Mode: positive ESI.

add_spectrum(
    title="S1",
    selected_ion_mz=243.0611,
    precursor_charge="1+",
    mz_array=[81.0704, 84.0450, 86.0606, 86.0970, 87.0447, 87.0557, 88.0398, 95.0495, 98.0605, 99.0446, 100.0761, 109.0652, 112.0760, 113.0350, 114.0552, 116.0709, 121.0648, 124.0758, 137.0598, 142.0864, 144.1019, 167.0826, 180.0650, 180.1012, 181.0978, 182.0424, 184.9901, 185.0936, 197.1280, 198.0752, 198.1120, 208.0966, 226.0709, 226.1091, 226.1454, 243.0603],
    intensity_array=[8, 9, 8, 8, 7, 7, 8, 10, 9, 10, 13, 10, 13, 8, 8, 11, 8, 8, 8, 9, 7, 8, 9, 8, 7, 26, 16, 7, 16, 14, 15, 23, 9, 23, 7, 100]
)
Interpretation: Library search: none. No formula scored well. Small ions: 116.0709 C5H10NO2+, 114.0552 C5H8NO2+, 113.0350 C4H5N2O2+, 112.0760 C6H10NO+, 100.0761 C5H10NO+, 99.0446 C5H7O2+, 98.0605 C5H8NO+, 88.0398 C3H6NO2+, 87.0557 C3H7N2O+, 87.0447 C4H7O2+, 86.0606 C4H8NO+, 84.0450 C4H6NO+. RT 0.6 min.

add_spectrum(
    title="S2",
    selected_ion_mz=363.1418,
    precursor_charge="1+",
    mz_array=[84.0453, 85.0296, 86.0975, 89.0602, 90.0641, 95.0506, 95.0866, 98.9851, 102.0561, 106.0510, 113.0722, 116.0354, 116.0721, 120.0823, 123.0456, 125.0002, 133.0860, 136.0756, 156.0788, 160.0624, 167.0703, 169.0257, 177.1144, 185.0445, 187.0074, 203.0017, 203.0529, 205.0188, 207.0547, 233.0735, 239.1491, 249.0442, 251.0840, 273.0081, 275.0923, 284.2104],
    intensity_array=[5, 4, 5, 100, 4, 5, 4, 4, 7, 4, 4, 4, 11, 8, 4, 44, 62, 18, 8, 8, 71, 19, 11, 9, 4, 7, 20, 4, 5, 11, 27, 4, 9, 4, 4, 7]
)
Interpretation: C12H28O10P+; most likely C12H27O10P as [M+H]+. No structure assigned. Class: Organic phosphoric acids and derivatives. RT 0.6 min.
Structure candidates for C12H27O10P [M+H]+, most likely first: hexaethylene glycol monophosphate, O=P(O)(O)OCCOCCOCCOCCOCCOCCO 45%; bis[2-[2-(2-hydroxyethoxy)ethoxy]ethyl] hydrogen phosphate, O=P(O)(OCCOCCOCCO)OCCOCCOCCO 4%; something else 51%
Annotated peaks: 89.0602: C4H9O2+; 98.9851: H4O4P+; 125.0002: C2H6O4P+; 167.0703: C9H11O3+; 169.0257: C4H10O5P+; 185.0445: C8H9O5+; 239.1491: C10H23O6+

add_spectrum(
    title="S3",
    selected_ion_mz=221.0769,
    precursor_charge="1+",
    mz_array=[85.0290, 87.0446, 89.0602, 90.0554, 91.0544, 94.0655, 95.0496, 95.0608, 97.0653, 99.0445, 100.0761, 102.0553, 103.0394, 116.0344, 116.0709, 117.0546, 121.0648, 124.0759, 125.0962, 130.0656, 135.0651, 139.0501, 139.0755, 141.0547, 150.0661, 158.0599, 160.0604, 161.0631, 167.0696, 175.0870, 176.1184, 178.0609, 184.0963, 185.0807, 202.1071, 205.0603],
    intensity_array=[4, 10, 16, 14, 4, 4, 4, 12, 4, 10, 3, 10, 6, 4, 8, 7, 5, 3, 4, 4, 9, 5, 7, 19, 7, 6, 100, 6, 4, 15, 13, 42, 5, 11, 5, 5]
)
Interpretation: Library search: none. No formula scored well. Small ions: 117.0546 C5H9O3+, 116.0709 C5H10NO2+, 103.0394 C4H7O3+, 102.0553 C4H8NO2+, 99.0445 C5H7O2+, 90.0554 C3H8NO2+, 89.0602 C4H9O2+, 87.0446 C4H7O2+. RT 0.6 min.

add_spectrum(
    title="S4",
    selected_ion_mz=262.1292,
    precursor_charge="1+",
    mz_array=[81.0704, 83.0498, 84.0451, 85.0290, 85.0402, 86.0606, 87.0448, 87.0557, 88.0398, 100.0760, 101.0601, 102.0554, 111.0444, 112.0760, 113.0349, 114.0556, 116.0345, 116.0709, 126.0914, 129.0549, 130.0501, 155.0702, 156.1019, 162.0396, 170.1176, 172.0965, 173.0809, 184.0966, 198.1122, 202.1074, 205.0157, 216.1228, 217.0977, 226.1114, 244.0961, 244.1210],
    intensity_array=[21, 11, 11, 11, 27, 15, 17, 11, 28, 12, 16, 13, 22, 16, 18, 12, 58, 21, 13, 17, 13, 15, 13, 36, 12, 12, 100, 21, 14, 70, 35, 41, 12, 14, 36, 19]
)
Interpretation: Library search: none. Ranked ion formulas (unconfirmed): C11H20NO6+ 0.82. The first would be C11H19NO6 as [M+H]+. If C11H20NO6+: fragment formulas: 216.1228 C10H18NO4+, 202.1074 C9H16NO4+, 198.1122 C10H16NO3+, 184.0966 C9H14NO3+, 173.0809 C8H13O4+, 172.0965 C8H14NO3+, 170.1176 C9H16NO2+, 162.0396 C5H8NO5+, 156.1019 C8H14NO2+, 155.0702 C8H11O3+, 130.0501 C5H8NO3+, 129.0549 C6H9O3+, 126.0914 C7H12NO+, 116.0709 C5H10NO2+, 116.0345 C4H6NO3+, 114.0556 C5H8NO2+, 112.0760 C6H10NO+, 111.0444 C6H7O2+, 102.0554 C4H8NO2+, 101.0601 C5H9O2+, 100.0760 C5H10NO+, 88.0398 C3H6NO2+, 87.0448 C4H7O2+, 86.0606 C4H8NO+, 85.0290 C4H5O2+, 84.0451 C4H6NO+, 83.0498 C5H7O+, 81.0704 C6H9+. Precursor loses C6H10O4 to 116.0709, C6H10O5 to 100.0760. RT 0.6 min.

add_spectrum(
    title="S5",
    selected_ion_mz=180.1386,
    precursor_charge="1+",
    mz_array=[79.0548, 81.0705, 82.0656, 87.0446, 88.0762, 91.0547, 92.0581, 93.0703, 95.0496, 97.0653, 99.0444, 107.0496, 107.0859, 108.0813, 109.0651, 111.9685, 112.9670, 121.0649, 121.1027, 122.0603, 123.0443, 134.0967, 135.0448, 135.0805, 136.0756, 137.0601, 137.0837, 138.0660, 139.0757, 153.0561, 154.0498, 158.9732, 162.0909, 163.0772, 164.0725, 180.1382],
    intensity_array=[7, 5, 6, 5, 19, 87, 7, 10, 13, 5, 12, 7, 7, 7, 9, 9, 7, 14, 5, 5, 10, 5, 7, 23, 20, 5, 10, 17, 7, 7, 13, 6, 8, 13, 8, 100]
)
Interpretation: Tentative composition C11H18NO+. RT 0.6 min.
Annotated peaks: 79.0548: C6H7+; 81.0705: C6H9+; 82.0656: C5H8N+; 88.0762: C4H10NO+; 91.0547: C7H7+; 93.0703: C7H9+; 95.0496: C6H7O+; 97.0653: C6H9O+; 107.0496: C7H7O+; 107.0859: C8H11+; 108.0813: C7H10N+; 109.0651: C7H9O+; 121.0649: C8H9O+; 122.0603: C7H8NO+; 134.0967: C9H12N+; 135.0805: C9H11O+; 136.0756: C8H10NO+; 137.0837: C8H11NO+•; 180.1382: precursor

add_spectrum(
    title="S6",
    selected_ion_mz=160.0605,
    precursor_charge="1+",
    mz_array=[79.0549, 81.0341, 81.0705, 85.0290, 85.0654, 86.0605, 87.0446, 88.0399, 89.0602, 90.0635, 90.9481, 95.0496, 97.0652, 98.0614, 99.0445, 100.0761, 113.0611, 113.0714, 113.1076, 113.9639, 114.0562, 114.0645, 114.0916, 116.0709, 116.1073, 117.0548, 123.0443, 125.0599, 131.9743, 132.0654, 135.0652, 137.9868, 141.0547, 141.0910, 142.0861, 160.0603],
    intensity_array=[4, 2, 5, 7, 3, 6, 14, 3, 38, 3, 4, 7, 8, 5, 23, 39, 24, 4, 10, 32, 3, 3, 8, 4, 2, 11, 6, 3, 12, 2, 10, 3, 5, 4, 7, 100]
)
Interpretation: Tentative composition C6H10NO4+. The call may need more than this one scan. RT 0.6 min.

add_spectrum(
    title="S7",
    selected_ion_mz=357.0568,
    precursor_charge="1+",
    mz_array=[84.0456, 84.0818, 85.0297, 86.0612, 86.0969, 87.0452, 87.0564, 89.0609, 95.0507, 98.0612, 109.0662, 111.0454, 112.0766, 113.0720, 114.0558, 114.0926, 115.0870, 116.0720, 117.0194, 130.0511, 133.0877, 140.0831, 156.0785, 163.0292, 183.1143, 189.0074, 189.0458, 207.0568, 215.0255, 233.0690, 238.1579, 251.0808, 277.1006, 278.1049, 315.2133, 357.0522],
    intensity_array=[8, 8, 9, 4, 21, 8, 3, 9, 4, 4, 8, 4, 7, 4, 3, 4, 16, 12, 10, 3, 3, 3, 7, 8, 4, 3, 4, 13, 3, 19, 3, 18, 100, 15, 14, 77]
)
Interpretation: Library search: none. Ranked ion formulas (unconfirmed): C14H17N2O5S2+ 0.23. Precursor loses SO3 to 277.1006. Small ions: 115.0870 C5H11N2O+, 112.0766 C6H10NO+, 86.0969 C5H12N+. RT 0.7 min.

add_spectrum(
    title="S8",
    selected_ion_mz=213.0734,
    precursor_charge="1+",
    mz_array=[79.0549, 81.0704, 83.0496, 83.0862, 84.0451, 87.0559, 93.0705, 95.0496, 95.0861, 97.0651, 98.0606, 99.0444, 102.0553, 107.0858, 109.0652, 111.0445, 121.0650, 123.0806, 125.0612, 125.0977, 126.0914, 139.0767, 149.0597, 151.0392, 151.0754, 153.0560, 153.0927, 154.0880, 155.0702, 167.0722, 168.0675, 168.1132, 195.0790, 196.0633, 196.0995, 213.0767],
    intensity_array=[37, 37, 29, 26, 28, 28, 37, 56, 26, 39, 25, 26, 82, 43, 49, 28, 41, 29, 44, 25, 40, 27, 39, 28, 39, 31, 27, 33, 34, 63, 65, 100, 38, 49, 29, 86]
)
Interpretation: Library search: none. No formula scored well. Small ions: 102.0553 C4H8NO2+, 99.0444 C5H7O2+, 97.0651 C6H9O+, 87.0559 C3H7N2O+, 84.0451 C4H6NO+, 83.0862 C6H11+, 83.0496 C5H7O+, 81.0704 C6H9+. RT 0.7 min.

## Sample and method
Listed for the study as a whole: Homo sapiens, environmental samples
Acquired on: Orbitrap (Q-Exactive)
Study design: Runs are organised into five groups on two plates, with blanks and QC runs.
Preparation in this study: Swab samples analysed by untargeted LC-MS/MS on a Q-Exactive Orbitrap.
This injection: material: swab
